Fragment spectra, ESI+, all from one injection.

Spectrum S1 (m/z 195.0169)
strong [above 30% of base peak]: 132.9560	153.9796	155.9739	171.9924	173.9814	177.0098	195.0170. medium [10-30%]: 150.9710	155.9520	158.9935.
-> Reads as inorganic or metal-containing ion. Retention 28 s.

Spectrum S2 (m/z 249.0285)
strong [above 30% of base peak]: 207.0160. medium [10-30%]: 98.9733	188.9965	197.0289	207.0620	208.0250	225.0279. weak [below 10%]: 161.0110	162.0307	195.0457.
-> Formula candidates: C6H9N4O5S+ (61% of fragment height). Retention 37 s.

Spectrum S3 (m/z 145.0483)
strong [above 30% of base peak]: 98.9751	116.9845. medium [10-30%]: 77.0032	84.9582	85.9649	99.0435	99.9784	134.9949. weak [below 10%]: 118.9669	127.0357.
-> Reads as inorganic or metal-containing ion. Retention 107 s.

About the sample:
MS platform: maXis
Run type: pooled QC
Dataset: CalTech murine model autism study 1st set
